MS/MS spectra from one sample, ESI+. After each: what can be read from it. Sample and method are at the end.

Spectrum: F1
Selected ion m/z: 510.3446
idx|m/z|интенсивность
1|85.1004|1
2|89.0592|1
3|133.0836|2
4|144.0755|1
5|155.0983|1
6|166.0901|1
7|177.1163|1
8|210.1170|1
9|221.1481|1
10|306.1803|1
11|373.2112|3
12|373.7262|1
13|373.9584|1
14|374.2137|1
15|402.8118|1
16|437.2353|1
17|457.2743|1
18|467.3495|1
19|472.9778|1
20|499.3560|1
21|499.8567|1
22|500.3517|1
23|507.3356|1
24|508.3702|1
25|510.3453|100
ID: Ion formula probably C25H54NO5P2+. A better scan would help confirm this. Observed at 487 s.

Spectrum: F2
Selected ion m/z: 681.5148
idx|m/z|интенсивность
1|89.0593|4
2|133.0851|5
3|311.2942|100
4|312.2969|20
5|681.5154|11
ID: [M+H]+ of C36H72O11; a weak lead is CCCCCCCCCCCCCCCCCC(=O)OCCOCCOCCOCCOCCOCCOCCOCCOCCO or something close to it. Observed at 475 s.
Annotated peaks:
- m/z 681.5154 precursor
- m/z 311.2942 C20H39O2+
- m/z 133.0851 C6H13O3+
Ranked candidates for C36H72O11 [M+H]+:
- CCCCCCCCCCCCCCCCCC(=O)OCCOCCOCCOCCOCCOCCOCCOCCOCCO 68%
- not listed 32%

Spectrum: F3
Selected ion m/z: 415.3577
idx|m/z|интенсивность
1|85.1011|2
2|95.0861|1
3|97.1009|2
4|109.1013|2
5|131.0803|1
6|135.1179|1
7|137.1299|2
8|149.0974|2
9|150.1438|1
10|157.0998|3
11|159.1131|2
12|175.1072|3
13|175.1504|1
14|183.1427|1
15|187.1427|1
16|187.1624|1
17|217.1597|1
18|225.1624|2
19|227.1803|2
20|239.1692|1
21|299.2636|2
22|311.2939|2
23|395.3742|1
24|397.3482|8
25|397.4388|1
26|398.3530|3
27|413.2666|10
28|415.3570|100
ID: Ion formula C28H47O2+; adduct and structure open. A better scan would help confirm this. Observed at 490 s.

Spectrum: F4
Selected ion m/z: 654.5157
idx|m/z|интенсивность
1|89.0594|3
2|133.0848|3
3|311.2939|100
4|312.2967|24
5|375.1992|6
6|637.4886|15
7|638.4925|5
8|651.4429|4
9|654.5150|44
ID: [M+NH4]+ of C34H68O10; probably CCCCCCCCCCCCCCCCCC(=O)OCCOCCOCCOCCOCCOCCOCCOCCO or a near isomer. Observed at 476 s.
Annotated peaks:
- m/z 654.5150 precursor
- m/z 637.4886 C34H69O10+
- m/z 311.2939 C20H39O2+
Ranked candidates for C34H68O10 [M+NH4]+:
- CCCCCCCCCCCCCCCCCC(=O)OCCOCCOCCOCCOCCOCCOCCOCCO 72%
- not listed 28%

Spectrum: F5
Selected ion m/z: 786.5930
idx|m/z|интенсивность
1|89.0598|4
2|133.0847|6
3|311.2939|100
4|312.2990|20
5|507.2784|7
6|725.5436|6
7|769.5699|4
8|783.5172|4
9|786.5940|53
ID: [M+NH4]+ of C40H80O13; a weak lead is CCCCCCCCCCCCCCCCCC(=O)OCCOCCOCCOCCOCCOCCOCCOCCOCCOCCOCCO or something close to it. Observed at 473 s.
Annotated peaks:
- m/z 786.5940 precursor
- m/z 311.2939 C20H39O2+
- m/z 133.0847 C6H13O3+
- m/z 89.0598 C4H9O2+
Ranked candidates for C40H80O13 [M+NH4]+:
- CCCCCCCCCCCCCCCCCC(=O)OCCOCCOCCOCCOCCOCCOCCOCCOCCOCCOCCO 66%
- not listed 34%

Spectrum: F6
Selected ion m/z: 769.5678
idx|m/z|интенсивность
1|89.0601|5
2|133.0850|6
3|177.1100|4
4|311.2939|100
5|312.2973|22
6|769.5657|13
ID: [M+H]+ of C40H80O13; a weak lead is CCCCCCCCCCCCCCCCCC(=O)OCCOCCOCCOCCOCCOCCOCCOCCOCCOCCOCCO or something close to it. Observed at 473 s.
Annotated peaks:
- m/z 769.5657 precursor
- m/z 311.2939 C20H39O2+
- m/z 133.0850 C6H13O3+
- m/z 89.0601 C4H9O2+
Ranked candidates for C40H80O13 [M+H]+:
- CCCCCCCCCCCCCCCCCC(=O)OCCOCCOCCOCCOCCOCCOCCOCCOCCOCCOCCO 66%
- not listed 34%

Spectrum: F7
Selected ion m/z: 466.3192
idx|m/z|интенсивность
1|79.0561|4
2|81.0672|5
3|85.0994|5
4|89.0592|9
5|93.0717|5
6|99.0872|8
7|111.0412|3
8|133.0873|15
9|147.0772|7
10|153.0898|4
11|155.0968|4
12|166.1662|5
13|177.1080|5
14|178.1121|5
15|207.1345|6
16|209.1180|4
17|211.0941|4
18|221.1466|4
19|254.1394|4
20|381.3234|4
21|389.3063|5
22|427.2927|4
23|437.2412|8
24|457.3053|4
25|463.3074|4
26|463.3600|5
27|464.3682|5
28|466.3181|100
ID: Small ions: 89.0592 C4H9O2+. Possible markers: 89.0592 (polyethylene glycol unit). No formula scored well. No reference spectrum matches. Observed at 489 s.

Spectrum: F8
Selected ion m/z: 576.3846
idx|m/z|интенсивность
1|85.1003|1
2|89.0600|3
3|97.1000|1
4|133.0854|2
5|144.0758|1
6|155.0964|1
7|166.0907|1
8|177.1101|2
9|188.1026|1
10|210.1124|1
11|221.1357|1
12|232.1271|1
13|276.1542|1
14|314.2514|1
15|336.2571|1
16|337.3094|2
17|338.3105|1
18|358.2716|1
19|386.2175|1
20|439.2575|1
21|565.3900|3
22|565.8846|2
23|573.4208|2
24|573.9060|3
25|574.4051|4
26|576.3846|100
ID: Small ions: 144.0758 C5H10N3O2+, 133.0854 C6H13O3+, 89.0600 C4H9O2+, 85.1003 C6H13+. Possible markers: 133.0854 (polyethylene glycol unit), 89.0600 (polyethylene glycol unit). No formula scored well. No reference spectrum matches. Observed at 483 s.

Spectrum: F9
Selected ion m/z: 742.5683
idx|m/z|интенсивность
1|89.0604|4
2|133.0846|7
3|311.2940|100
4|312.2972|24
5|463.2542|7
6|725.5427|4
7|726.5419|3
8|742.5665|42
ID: Ion formula probably C38H80NO12+. Another ion of the same compound would help confirm this. Observed at 474 s.
Annotated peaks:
- m/z 742.5665 precursor
- m/z 311.2940 C20H39O2+
- m/z 133.0846 C6H13O3+
- m/z 89.0604 C4H9O2+

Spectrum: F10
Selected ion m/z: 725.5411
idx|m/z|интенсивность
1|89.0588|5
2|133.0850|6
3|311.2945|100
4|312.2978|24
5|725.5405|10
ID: [M+H]+ of C38H76O12; a weak lead is CCCCCCCCCCCCCCCCCC(=O)OCCOCCOCCOCCOCCOCCOCCOCCOCCOCCO or something close to it. Observed at 473 s.
Annotated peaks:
- m/z 725.5405 precursor
- m/z 311.2945 C20H39O2+
- m/z 133.0850 C6H13O3+
- m/z 89.0588 C4H9O2+
Ranked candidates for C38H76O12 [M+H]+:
- CCCCCCCCCCCCCCCCCC(=O)OCCOCCOCCOCCOCCOCCOCCOCCOCCOCCO 58%
- not listed 42%

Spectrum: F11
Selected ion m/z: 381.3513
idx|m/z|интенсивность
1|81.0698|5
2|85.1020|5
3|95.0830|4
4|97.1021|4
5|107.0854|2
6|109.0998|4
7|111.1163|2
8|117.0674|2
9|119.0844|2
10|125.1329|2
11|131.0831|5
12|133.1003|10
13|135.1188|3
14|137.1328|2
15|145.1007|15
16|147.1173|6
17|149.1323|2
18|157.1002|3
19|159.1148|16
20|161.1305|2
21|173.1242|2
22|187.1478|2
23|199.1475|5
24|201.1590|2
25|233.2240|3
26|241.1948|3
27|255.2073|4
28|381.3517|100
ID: Ion formula C28H45+; adduct and structure open. A better scan would help confirm this. Observed at 480 s.

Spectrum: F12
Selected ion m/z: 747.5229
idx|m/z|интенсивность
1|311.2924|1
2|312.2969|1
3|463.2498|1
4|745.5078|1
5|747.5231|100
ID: [M+Na]+ of C38H76O12; a weak lead is CCCCCCCCCCCCCCCCCC(=O)OCCOCCOCCOCCOCCOCCOCCOCCOCCOCCO or something close to it. Observed at 474 s.
Annotated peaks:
- m/z 747.5231 precursor
- m/z 463.2498 C20H40NaO10+
- m/z 311.2924 C20H39O2+
Ranked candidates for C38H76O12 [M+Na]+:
- CCCCCCCCCCCCCCCCCC(=O)OCCOCCOCCOCCOCCOCCOCCOCCOCCOCCO 57%
- not listed 43%

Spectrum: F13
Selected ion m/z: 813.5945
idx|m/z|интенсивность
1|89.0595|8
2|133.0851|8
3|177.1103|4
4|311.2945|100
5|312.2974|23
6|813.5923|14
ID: [M+H]+ of C42H84O14; a weak lead is CCCCCCCCCCCCCCCCCC(=O)OCCOCCOCCOCCOCCOCCOCCOCCOCCOCCOCCOCCO or something close to it. A better scan would help confirm this. Observed at 472 s.
Annotated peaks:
- m/z 813.5923 precursor
- m/z 311.2945 C20H39O2+
- m/z 133.0851 C6H13O3+
- m/z 89.0595 C4H9O2+
Ranked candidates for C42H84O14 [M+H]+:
- CCCCCCCCCCCCCCCCCC(=O)OCCOCCOCCOCCOCCOCCOCCOCCOCCOCCOCCOCCO 54%
- not listed 46%

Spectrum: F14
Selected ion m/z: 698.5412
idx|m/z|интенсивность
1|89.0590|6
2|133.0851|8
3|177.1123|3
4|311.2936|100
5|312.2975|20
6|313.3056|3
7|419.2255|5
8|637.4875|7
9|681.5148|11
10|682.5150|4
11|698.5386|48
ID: [M+NH4]+ of C36H72O11; probably CCCCCCCCCCCCCCCCCC(=O)OCCOCCOCCOCCOCCOCCOCCOCCOCCO or a near isomer. Observed at 475 s.
Annotated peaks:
- m/z 698.5386 precursor
- m/z 681.5148 C36H73O11+
- m/z 637.4875 C34H69O10+
- m/z 311.2936 C20H39O2+
- m/z 133.0851 C6H13O3+
- m/z 89.0590 C4H9O2+
Ranked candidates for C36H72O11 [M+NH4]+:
- CCCCCCCCCCCCCCCCCC(=O)OCCOCCOCCOCCOCCOCCOCCOCCOCCO 70%
- not listed 30%

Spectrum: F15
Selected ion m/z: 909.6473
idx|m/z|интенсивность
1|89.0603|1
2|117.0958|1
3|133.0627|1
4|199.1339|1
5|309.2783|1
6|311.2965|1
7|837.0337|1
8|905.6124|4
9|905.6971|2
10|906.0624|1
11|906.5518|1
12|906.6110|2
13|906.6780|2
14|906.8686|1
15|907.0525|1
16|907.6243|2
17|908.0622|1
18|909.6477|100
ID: Ion formula probably C46H94NaO15+. Another ion of the same compound would help confirm this. Observed at 490 s.

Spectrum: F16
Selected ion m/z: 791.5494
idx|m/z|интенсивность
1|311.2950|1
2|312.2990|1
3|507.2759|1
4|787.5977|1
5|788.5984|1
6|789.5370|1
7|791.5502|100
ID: Ion formula C40H80NaO13+; adduct and structure open. Another ion of the same compound would help confirm this. Observed at 472 s.

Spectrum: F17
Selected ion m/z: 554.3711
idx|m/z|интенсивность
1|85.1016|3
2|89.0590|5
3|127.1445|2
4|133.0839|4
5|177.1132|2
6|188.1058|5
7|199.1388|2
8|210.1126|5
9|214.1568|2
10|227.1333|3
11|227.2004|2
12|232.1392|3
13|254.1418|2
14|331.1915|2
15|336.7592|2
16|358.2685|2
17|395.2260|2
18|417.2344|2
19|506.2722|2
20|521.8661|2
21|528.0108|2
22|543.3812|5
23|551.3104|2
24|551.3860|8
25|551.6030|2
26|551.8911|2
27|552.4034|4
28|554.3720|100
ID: Small ions: 89.0590 C4H9O2+, 85.1016 C6H13+. Possible markers: 89.0590 (polyethylene glycol unit). No formula scored well. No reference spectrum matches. Observed at 486 s.

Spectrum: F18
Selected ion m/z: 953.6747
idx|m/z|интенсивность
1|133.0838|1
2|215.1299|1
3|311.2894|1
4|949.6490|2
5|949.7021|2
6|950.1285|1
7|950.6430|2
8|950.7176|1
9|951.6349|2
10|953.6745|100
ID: Ion formula C48H98NaO16+; adduct and structure open. Another ion of the same compound would help confirm this. Observed at 488 s.

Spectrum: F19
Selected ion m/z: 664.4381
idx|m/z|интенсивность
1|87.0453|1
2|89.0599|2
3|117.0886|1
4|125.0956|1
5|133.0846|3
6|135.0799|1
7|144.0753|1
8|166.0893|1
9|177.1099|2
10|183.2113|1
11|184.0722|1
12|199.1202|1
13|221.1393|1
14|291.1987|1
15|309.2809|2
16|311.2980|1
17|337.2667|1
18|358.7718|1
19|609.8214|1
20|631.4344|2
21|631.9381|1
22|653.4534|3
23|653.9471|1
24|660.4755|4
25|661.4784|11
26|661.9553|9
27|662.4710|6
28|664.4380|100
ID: Small ions: 135.0799 C9H11O+, 125.0956 C8H13O+, 89.0599 C4H9O2+. Possible markers: 89.0599 (polyethylene glycol unit). No formula scored well. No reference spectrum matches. Observed at 479 s.
